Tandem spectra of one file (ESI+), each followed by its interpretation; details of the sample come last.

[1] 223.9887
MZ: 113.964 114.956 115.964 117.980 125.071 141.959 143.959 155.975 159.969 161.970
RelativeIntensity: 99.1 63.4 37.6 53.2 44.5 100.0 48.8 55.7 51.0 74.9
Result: Likely inorganic or metal-containing ion. Elutes at 6.2 min.

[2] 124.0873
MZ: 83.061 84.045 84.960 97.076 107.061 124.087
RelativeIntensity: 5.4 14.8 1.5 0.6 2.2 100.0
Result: Precursor loses NH3 to 107.061. The ion is C6H10N3+. Elutes at 6.2 min.

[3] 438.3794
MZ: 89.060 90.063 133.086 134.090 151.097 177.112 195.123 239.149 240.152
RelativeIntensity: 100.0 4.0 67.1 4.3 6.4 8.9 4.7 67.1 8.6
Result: Assigned ions: 239.149 C10H23O6+, 195.123 C8H19O5+, 151.097 C6H15O4+. Ion C23H52NO6+, likely [M+NH4]+ of C23H48O6; structure open. Elutes at 6.2 min.
Structure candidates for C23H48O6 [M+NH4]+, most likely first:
- 2-[2-[2-[2-(2-tridecoxyethoxy)ethoxy]ethoxy]ethoxy]ethanol, CCCCCCCCCCCCCOCCOCCOCCOCCOCCO: 20%
- CCCCCCCCCCCC(C)OCCOCCOCCOCCOCCO (in silico): 11%
- other: 69%

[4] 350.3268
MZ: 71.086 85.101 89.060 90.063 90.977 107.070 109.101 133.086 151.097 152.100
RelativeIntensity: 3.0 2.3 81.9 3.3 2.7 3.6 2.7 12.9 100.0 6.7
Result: Tentatively 2-[2-(2-tridecoxyethoxy)ethoxy]ethanol, CCCCCCCCCCCCCOCCOCCOCCO or a related isomer (C19H40O4, [M+NH4]+). Elutes at 6.2 min.
Structure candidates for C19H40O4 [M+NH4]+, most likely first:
- 2-[2-(2-tridecoxyethoxy)ethoxy]ethanol, CCCCCCCCCCCCCOCCOCCOCCO: 50%
- 2-[2-(2-tridecan-2-yloxyethoxy)ethoxy]ethanol, CCCCCCCCCCCC(C)OCCOCCOCCO: 9%
- other: 41%

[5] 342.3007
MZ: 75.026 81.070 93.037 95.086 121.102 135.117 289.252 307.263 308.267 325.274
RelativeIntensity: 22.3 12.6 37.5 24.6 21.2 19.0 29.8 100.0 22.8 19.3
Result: Precursor loses NH3 to 325.274, H2O + NH3 to 307.263. Ion formula probably C20H40NO3+. Another ion of the same compound would help confirm this. Elutes at 6.2 min.

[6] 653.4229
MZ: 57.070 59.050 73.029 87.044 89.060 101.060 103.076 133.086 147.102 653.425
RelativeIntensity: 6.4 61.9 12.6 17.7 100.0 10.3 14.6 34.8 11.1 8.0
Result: Small ions: 133.086 C6H13O3+, 103.076 C5H11O2+, 89.060 C4H9O2+, 87.044 C4H7O2+, 59.050 C3H7O+. Tentative formulas, best first: C31H61N2O12+ (94% of fragment height). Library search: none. Elutes at 6.3 min.

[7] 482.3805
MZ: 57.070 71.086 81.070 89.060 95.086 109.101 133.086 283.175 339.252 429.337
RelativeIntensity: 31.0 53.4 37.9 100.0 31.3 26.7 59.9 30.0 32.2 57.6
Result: Small ions: 133.086 C6H13O3+, 95.086 C7H11+, 89.060 C4H9O2+, 81.070 C6H9+, 71.086 C5H11+. No formula scored well. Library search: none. Elutes at 6.3 min.

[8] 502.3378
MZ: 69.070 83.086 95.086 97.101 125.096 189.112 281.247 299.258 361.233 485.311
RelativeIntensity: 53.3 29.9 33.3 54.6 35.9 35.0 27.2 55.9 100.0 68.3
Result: Precursor loses NH3 to 485.311, C8H13NO5 to 299.258. Ion C26H48NO8+, likely [M+NH4]+ of C26H44O8; structure open. Elutes at 6.3 min.

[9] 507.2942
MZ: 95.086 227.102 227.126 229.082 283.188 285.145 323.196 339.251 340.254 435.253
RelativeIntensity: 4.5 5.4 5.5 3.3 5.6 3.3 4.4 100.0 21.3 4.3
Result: Ion C26H44NaO8+, likely [M+Na]+ of C26H44O8; structure open. Another ion of the same compound would help confirm this. Elutes at 6.3 min.

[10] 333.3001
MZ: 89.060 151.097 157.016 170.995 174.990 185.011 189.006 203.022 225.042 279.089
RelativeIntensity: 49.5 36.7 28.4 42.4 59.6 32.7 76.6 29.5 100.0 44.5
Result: Ion formula probably C19H41O4+. Some main peaks are unassigned, so the spectrum may be mixed. Elutes at 6.3 min.

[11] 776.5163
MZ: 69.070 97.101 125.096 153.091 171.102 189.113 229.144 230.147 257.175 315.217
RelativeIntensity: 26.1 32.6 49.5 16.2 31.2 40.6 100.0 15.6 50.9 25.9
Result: Ion C40H74NO13+, likely [M+NH4]+ of C40H70O13; structure open. Elutes at 6.3 min.

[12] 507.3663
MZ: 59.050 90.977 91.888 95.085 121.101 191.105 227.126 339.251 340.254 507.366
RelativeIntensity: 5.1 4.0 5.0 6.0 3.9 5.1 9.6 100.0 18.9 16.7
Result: Small ions: 95.085 C7H11+, 59.050 C3H7O+. No formula scored well. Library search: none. Elutes at 6.3 min.

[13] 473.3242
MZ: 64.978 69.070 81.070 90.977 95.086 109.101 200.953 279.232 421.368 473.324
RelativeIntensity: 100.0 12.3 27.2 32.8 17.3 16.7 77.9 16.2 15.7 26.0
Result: Ion formula probably C24H50KO6+. Another ion of the same compound would help confirm this. Elutes at 6.3 min.

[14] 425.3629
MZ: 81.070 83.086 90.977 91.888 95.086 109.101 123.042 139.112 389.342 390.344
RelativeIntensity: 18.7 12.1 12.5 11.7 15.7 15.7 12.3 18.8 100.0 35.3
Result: Precursor loses 2 H2O to 389.342. A weak lead: FA 26:2;O2, C26H48O4, [M+H]+. Elutes at 6.3 min.

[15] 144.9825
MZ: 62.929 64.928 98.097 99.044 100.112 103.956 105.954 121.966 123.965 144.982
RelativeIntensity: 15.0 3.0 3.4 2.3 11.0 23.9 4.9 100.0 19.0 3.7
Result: Likely inorganic or metal-containing ion. Elutes at 6.3 min.

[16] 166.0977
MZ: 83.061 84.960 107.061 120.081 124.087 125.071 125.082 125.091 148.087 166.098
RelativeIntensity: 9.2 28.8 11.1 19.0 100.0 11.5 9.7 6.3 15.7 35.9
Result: Precursor loses H2O to 148.087, C2H2O to 124.087. Peaks explained: 148.087 C8H10N3+, 125.071 C6H9N2O+, 124.087 C6H10N3+, 107.061 C6H7N2+, 83.061 C4H7N2+. Ion C8H12N3O+, likely [M+H]+ of C8H11N3O; structure open. Elutes at 6.4 min.

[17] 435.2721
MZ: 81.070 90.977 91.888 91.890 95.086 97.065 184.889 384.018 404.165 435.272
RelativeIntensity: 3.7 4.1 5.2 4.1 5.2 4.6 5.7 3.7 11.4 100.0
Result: The ion is C23H40NaO6+. Another ion of the same compound would help confirm this. Elutes at 6.4 min.

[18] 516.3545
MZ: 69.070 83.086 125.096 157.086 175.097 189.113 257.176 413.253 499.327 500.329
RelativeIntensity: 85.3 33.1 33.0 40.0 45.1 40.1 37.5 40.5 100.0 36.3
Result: Ion formula probably C27H50NO8+. Elutes at 6.4 min.

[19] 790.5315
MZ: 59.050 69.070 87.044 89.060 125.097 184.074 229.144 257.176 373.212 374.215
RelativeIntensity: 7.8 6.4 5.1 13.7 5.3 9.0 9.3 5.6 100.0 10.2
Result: Ion formula probably C41H76NO13+. A better scan would help confirm this. Elutes at 6.5 min.

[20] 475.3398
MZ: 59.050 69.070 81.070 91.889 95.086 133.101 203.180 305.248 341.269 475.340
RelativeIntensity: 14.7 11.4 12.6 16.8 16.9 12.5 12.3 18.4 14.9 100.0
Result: Ion formula probably C27H48NaO5+. Another ion of the same compound would help confirm this. Elutes at 6.5 min.

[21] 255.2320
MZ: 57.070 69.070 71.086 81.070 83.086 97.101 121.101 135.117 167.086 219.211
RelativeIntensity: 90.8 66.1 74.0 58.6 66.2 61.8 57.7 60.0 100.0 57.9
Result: Precursor loses 2 H2O to 219.211. Fragment formulas: 83.086 C6H11+, 71.086 C5H11+, 69.070 C5H9+, 57.070 C4H9+. The ion is C16H31O2+. Elutes at 6.5 min.

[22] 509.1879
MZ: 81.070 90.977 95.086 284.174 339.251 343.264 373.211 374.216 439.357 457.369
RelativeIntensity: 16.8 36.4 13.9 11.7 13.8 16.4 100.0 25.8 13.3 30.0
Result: Small ions: 95.086 C7H11+, 81.070 C6H9+. No formula scored well. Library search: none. Elutes at 6.5 min.

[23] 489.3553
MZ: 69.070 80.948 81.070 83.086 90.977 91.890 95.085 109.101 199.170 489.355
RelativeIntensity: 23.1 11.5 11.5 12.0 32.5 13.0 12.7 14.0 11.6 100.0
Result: Ion formula probably C28H50NaO5+. Another ion of the same compound would help confirm this. Elutes at 6.5 min.

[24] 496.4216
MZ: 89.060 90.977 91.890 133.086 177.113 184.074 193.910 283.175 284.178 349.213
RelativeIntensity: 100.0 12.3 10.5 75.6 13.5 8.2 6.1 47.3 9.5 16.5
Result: Ion C26H58NO7+, likely [M+NH4]+ of C26H54O7; structure open. Elutes at 6.5 min.
Structure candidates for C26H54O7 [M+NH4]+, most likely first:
- 3,6,9,12,15,18-Hexaoxadotriacontan-1-ol, CCCCCCCCCCCCCCOCCOCCOCCOCCOCCOCCO: 30%
- CCCCCCCCCCCCC(C)OCCOCCOCCOCCOCCOCCO (in silico): 7%
- other: 63%

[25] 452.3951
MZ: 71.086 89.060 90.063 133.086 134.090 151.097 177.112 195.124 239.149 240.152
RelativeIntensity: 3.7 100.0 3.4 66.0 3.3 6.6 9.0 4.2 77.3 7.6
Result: [M+NH4]+ of C24H50O6; probably CCCCCCCCCCCCCCOCCOCCOCCOCCOCCO or a near isomer. Elutes at 6.5 min.
Structure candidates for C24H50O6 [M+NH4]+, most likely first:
- CCCCCCCCCCCCCCOCCOCCOCCOCCOCCO: 74%
- other: 26%

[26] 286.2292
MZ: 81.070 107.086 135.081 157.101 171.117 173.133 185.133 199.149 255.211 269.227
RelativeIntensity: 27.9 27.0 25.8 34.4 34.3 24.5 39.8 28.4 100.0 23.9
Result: Small ions: 173.133 C13H17+, 171.117 C13H15+, 157.101 C12H13+, 107.086 C8H11+, 81.070 C6H9+. No formula scored well. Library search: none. Elutes at 6.6 min.

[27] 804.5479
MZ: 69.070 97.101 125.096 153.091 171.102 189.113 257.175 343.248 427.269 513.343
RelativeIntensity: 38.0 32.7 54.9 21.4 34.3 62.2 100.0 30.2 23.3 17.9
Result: Ion C42H78NO13+, likely [M+NH4]+ of C42H74O13; structure open. Elutes at 6.6 min.

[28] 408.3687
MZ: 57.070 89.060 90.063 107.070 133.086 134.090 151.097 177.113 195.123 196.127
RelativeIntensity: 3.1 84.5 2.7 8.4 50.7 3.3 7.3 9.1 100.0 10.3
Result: Tentatively 2-[2-[2-(2-tetradecoxyethoxy)ethoxy]ethoxy]ethanol, CCCCCCCCCCCCCCOCCOCCOCCOCCO or a related isomer (C22H46O5, [M+NH4]+). Elutes at 6.6 min.
Structure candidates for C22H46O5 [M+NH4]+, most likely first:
- 2-[2-[2-(2-tetradecoxyethoxy)ethoxy]ethoxy]ethanol, CCCCCCCCCCCCCCOCCOCCOCCOCCO: 64%
- other: 36%

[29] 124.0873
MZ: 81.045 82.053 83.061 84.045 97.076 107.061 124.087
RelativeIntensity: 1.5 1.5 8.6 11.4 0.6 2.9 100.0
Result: Precursor loses NH3 to 107.061. The ion is C6H10N3+. Elutes at 6.6 min.

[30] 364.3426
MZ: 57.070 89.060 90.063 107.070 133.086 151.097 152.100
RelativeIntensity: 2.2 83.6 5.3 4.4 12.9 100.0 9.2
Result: Assigned ions: 151.097 C6H15O4+, 107.070 C4H11O3+. Tentatively 2-[2-(2-tetradecoxyethoxy)ethoxy]ethanol, CCCCCCCCCCCCCCOCCOCCOCCO or a related isomer (C20H42O4, [M+NH4]+). Likely class: Organooxygen compounds. Elutes at 6.6 min.
Structure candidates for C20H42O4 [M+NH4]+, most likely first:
- 2-[2-(2-tetradecoxyethoxy)ethoxy]ethanol, CCCCCCCCCCCCCCOCCOCCOCCO: 52%
- 2-[2-(2-tetradecan-2-yloxyethoxy)ethoxy]ethanol, CCCCCCCCCCCCC(C)OCCOCCOCCO: 5%
- other: 43%

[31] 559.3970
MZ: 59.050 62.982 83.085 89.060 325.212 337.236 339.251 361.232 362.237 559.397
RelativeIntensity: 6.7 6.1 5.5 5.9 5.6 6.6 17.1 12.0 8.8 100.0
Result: Ion formula probably C32H56NaO6+. Elutes at 6.6 min.

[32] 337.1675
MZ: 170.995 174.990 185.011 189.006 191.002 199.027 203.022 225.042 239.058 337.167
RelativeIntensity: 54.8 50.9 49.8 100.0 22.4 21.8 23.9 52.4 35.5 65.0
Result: Likely metal adduct ion. Elutes at 6.6 min.

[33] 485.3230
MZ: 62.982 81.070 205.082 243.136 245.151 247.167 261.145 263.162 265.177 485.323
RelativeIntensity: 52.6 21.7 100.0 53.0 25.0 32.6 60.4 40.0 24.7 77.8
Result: Small ions: 81.070 C6H9+. No formula scored well. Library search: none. Elutes at 6.6 min.

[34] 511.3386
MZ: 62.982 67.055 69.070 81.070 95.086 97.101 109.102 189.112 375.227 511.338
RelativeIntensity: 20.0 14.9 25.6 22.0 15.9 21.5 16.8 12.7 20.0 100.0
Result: Small ions: 109.102 C8H13+, 97.101 C7H13+, 95.086 C7H11+, 81.070 C6H9+, 69.070 C5H9+. Tentative formulas, best first: C27H47N2O7+ (79% of fragment height). If right, neutral C27H46N2O7, [M+H]+. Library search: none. Elutes at 6.6 min.

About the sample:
Organism: Homo sapiens
Mass spectrometer: Q Exactive
Study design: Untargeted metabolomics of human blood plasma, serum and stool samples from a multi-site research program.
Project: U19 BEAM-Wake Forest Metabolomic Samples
Keywords: Serum, Plasma, Fecal
MassIVE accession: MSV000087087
